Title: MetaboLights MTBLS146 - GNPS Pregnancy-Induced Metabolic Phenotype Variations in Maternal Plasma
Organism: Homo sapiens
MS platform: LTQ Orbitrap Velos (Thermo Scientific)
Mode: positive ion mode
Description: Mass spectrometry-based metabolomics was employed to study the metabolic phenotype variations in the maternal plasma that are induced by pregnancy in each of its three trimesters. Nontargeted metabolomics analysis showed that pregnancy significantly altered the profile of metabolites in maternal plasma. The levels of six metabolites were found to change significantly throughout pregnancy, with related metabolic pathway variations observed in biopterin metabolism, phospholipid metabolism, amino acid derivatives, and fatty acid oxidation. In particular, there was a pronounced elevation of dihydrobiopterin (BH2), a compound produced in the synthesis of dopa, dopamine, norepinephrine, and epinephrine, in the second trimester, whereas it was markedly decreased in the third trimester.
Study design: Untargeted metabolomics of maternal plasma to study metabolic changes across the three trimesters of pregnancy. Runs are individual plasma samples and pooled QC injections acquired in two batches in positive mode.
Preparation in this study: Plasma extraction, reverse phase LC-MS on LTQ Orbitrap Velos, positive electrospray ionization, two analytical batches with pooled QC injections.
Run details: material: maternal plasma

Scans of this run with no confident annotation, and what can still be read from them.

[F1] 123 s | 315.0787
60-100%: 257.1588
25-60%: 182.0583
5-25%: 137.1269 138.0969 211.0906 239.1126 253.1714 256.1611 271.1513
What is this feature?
Ion formula probably C10H16N2NaO8+. A better scan would help confirm this. Much of the strong signal is not assigned to this ion.

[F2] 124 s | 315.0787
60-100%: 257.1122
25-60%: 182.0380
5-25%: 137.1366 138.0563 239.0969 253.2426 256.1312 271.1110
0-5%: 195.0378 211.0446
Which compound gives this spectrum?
Ion formula probably C10H16N2NaO8+. A better scan would help confirm this. Much of the strong signal is not assigned to this ion.

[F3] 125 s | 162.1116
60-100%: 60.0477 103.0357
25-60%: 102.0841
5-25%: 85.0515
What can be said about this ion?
Ion formula probably C7H16NO3+. A better scan would help confirm this. Much of the strong signal is not assigned to this ion.

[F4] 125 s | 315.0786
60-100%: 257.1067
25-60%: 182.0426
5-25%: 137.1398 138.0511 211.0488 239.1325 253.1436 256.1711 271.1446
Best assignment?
Ion formula probably C10H16N2NaO8+. A better scan would help confirm this. Much of the strong signal is not assigned to this ion.

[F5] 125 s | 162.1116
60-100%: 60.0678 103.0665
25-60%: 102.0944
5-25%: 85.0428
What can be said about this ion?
Ion formula probably C7H16NO3+. A better scan would help confirm this. Much of the strong signal is not assigned to this ion.

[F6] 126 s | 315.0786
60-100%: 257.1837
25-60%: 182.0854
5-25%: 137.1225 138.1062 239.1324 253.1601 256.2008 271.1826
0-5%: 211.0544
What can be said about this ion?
Ion formula probably C10H16N2NaO8+. A better scan would help confirm this. Much of the strong signal is not assigned to this ion.

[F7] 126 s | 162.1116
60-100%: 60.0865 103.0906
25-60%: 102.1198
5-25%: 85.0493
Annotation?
Ion formula probably C7H16NO3+. A better scan would help confirm this. Much of the strong signal is not assigned to this ion.

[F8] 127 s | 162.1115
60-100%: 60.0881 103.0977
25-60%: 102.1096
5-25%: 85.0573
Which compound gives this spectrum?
Ion formula probably C7H16NO3+. A better scan would help confirm this. Much of the strong signal is not assigned to this ion.

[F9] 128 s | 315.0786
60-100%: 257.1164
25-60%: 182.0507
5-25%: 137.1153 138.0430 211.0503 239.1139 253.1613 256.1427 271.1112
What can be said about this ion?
Composition C10H16N2NaO8+; not identified further. A better scan would help confirm this. Much of the strong signal is not assigned to this ion.

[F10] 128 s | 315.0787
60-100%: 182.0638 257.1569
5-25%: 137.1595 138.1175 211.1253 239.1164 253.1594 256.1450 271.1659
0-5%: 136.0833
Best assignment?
Ion formula probably C10H16N2NaO8+. A better scan would help confirm this. Much of the strong signal is not assigned to this ion.

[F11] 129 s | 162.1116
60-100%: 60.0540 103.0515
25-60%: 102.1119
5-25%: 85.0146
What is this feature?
Ion formula probably C7H16NO3+. A better scan would help confirm this. Much of the strong signal is not assigned to this ion.

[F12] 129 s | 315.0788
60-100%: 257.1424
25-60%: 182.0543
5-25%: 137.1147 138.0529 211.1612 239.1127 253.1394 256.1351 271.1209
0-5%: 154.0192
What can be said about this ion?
Ion formula probably C10H16N2NaO8+. A better scan would help confirm this. Much of the strong signal is not assigned to this ion.

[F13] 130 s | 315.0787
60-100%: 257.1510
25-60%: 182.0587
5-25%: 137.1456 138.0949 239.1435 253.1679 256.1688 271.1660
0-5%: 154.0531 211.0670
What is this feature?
Ion formula probably C10H16N2NaO8+. A better scan would help confirm this. Much of the strong signal is not assigned to this ion.

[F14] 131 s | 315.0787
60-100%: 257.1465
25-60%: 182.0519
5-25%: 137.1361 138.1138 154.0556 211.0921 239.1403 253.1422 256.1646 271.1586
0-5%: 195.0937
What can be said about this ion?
Ion formula probably C10H16N2NaO8+. A better scan would help confirm this. Much of the strong signal is not assigned to this ion.

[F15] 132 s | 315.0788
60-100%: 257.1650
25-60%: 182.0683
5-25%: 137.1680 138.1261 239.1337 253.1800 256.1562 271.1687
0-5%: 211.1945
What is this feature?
Ion formula probably C10H16N2NaO8+. A better scan would help confirm this. Much of the strong signal is not assigned to this ion.
